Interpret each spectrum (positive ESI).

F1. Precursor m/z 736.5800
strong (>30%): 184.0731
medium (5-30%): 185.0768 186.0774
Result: A weak lead: PC O-32:0;O, C40H82NO8P, [M+H]+. Eluted at 55.9 min.
Peaks:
- 184.0731 C5H15NO4P+

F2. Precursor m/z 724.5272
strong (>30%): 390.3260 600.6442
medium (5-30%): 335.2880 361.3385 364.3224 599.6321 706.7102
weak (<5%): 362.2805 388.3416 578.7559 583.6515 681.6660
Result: A weak lead: PE 36:3, C41H76NO8P, [M+H-H2O]+. Eluted at 56.0 min.
Peaks:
- 362.2805 C19H41NO3P+
- 364.3224 C23H42NO2+

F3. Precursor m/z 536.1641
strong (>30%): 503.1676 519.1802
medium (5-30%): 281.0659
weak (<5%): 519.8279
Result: Likely siloxane background ion. This scan alone may not settle the call. Eluted at 56.1 min.

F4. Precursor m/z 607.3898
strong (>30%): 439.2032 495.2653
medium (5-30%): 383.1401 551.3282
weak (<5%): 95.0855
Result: Likely formula C38H55O4P ([M+H]+, ion C38H56O4P+). Eluted at 56.1 min.
Candidates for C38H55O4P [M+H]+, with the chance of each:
- 16% CC(C)(C)c1ccc(OP(=O)(Oc2ccc(C(C)(C)C)cc2C(C)(C)C)Oc2ccc(C(C)(C)C)cc2C(C)(C)C)cc1 (in silico)
- 4% (2-tert-butylphenyl) bis(2,4-ditert-butylphenyl) phosphate, CC(C)(C)c1ccc(OP(=O)(Oc2ccccc2C(C)(C)C)Oc2ccc(C(C)(C)C)cc2C(C)(C)C)c(C(C)(C)C)c1
- 80% not listed
Peaks:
- 383.1401 C22H24O4P+
- 439.2032 C26H32O4P+
- 495.2653 C30H40O4P+
- 551.3282 C34H48O4P+ (loss of C4H8)

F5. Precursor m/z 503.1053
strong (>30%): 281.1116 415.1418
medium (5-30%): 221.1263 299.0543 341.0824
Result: Likely siloxane background ion. This scan alone may not settle the call. Eluted at 56.1 min.

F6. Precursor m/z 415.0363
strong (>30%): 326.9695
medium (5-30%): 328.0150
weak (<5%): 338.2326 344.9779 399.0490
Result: Likely inorganic or metal-containing ion. This scan alone may not settle the call. Eluted at 56.2 min.

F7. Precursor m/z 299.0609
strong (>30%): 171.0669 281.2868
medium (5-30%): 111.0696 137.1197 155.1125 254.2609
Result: Best ion formula, uncertain: C12H16N2O3PS+. Much of the strong signal is not assigned to this ion. Eluted at 56.2 min.

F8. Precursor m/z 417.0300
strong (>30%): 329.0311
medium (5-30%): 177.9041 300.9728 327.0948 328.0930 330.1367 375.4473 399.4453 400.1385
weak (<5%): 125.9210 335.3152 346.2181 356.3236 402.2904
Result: Likely inorganic or metal-containing ion. This scan alone may not settle the call. Eluted at 56.3 min.

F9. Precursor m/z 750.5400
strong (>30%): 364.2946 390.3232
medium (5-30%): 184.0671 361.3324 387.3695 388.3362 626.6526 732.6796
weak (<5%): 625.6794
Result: Best ion formula, uncertain: C43H77NO7P+. Eluted at 56.4 min.

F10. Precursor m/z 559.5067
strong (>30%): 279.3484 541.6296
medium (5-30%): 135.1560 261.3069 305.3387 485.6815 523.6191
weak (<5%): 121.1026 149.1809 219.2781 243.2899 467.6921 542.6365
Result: Best ion formula, uncertain: C37H67O3+. Another ion of the same compound would help confirm this. Much of the strong signal is not assigned to this ion. Eluted at 56.6 min.

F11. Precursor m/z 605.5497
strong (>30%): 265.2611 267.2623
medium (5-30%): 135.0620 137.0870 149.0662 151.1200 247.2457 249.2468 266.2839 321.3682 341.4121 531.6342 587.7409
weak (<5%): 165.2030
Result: Ion formula C39H73O4+; adduct and structure open. This scan alone may not settle the call. Eluted at 56.6 min.

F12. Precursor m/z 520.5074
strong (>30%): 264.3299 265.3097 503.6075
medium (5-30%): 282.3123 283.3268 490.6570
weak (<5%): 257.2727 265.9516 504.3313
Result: Ion formula C34H66NO2+; adduct and structure open. This scan alone may not settle the call. Much of the strong signal is not assigned to this ion. Eluted at 56.6 min.

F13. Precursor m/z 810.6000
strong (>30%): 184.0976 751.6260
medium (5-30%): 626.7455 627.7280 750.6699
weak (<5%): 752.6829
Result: Best ion formula, uncertain: C46H85NO8P+. This scan alone may not settle the call. Eluted at 56.6 min.

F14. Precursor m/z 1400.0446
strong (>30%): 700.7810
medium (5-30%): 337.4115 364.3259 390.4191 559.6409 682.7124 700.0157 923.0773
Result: Best ion formula, uncertain: C78H149N2O14P2+. Another ion of the same compound would help confirm this. Much of the strong signal is not assigned to this ion. Eluted at 56.6 min.

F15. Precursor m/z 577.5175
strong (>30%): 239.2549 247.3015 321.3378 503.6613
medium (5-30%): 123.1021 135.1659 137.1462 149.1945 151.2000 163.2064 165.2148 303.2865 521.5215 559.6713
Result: Ion formula C37H69O4+; adduct and structure open. This scan alone may not settle the call. Eluted at 56.6 min.

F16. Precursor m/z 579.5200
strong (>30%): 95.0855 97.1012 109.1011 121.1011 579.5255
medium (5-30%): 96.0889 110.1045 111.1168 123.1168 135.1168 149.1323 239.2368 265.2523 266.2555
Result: Low-mass fragments fit 149.1323 C11H17+, 135.1168 C10H15+, 123.1168 C9H15+, 121.1011 C9H13+, 111.1168 C8H15+, 109.1011 C8H13+, 97.1012 C7H13+, 95.0855 C7H11+. Eluted at 56.8 min.

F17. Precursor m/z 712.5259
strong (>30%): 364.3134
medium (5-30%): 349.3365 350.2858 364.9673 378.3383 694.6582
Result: Ion formula C40H75NO7P+; adduct and structure open. Class: Glycerophospholipids. This scan alone may not settle the call. Eluted at 56.9 min.
Peaks:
- 350.2858 C25H36N+
- 378.3383 C24H44NO2+

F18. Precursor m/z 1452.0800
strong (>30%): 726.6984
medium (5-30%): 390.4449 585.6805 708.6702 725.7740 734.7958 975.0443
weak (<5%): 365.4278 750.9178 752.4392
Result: Best ion formula, uncertain: C82H153N2O14P2+. Another ion of the same compound would help confirm this. Much of the strong signal is not assigned to this ion. Eluted at 56.9 min.

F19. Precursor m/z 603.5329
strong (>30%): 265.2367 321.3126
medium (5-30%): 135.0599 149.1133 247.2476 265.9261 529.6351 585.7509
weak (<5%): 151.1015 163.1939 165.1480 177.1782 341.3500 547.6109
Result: Ion formula C39H71O4+; adduct and structure open. This scan alone may not settle the call. Much of the strong signal is not assigned to this ion. Eluted at 57.0 min.

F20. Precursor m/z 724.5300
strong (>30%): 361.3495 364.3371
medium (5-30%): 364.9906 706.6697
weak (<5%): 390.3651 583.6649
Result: Best ion formula, uncertain: C41H75NO7P+. This scan alone may not settle the call. Eluted at 57.0 min.

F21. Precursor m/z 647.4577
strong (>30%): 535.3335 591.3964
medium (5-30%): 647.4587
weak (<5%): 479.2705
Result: [M+H]+ of C42H63O3P, probably Irgafos 168, CC(C)(C)c1ccc(OP(Oc2ccc(C(C)(C)C)cc2C(C)(C)C)Oc2ccc(C(C)(C)C)cc2C(C)(C)C)c(C(C)(C)C)c1. Eluted at 57.1 min.
Candidates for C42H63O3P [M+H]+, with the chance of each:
- 83% Irgafos 168, CC(C)(C)c1ccc(OP(Oc2ccc(C(C)(C)C)cc2C(C)(C)C)Oc2ccc(C(C)(C)C)cc2C(C)(C)C)c(C(C)(C)C)c1
- 17% not listed
Peaks:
- 479.2705 C30H40O3P+
- 535.3335 C34H48O3P+
- 591.3964 C38H56O3P+ (loss of C4H8)
- 647.4587 precursor

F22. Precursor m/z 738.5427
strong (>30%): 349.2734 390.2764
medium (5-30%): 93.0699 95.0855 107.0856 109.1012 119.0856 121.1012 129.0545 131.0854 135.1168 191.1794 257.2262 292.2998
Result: Likely formula C42H76NO7P ([M+H]+, ion C42H77NO7P+). Eluted at 57.2 min.
Peaks:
- 93.0699 C7H9+
- 95.0855 C7H11+
- 107.0856 C8H11+
- 109.1012 C8H13+
- 119.0856 C9H11+
- 121.1012 C9H13+
- 129.0545 C6H9O3+
- 131.0854 C10H11+
- 135.1168 C10H15+
- 191.1794 C14H23+
- 257.2262 C19H29+
- 292.2998 C20H38N+
- 349.2734 C22H37O3+

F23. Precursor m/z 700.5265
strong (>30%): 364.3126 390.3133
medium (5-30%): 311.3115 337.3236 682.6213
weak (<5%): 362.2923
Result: Ion formula C39H75NO7P+; adduct and structure open. This scan alone may not settle the call. Eluted at 57.3 min.
Peaks:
- 390.3133 C21H45NO3P+

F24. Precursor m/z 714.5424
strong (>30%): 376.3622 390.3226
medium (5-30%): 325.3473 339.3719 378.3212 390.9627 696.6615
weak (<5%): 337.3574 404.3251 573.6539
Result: Ion formula C40H77NO7P+; adduct and structure open. This scan alone may not settle the call. Eluted at 57.4 min.

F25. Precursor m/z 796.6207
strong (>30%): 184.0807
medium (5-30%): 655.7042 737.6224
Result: Best ion formula, uncertain: C46H87NO7P+. Eluted at 57.4 min.

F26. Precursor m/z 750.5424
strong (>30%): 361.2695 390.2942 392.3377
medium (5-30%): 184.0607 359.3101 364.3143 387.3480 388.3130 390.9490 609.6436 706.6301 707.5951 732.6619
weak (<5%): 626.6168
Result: Best ion formula, uncertain: C43H77NO7P+. Eluted at 57.5 min.
Peaks:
- 184.0607 C8H10NO4+
- 387.3480 C23H47O4+

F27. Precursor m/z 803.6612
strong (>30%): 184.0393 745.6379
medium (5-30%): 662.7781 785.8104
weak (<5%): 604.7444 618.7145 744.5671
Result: Likely formula C45H91N2O7P ([M+H]+, ion C45H92N2O7P+). This scan alone may not settle the call. Eluted at 57.5 min.
Peaks:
- 184.0393 C11H6NO2+

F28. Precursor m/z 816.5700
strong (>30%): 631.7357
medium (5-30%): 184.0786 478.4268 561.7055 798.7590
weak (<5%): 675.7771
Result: Best ion formula, uncertain: C44H83NO10P+. This scan alone may not settle the call. Much of the strong signal is not assigned to this ion. Eluted at 57.5 min.

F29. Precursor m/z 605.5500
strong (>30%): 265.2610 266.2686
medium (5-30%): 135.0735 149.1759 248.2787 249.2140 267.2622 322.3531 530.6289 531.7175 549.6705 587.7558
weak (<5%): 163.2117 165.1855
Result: Ion formula C39H73O4+; adduct and structure open. This scan alone may not settle the call. Eluted at 57.6 min.

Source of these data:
Source: Homo sapiens
Mass spectrometer: LTQ Orbitrap Velos
Study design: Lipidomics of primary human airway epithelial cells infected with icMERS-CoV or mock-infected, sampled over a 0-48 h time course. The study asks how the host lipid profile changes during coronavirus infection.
Sample metadata: method: lipidomics LC-MS/MS positive mode, HSS T3 column, LTQ Orbitrap Velos; treatment: icMERS-CoV infection; time: 0 h; material: primary human airway epithelial cells
Data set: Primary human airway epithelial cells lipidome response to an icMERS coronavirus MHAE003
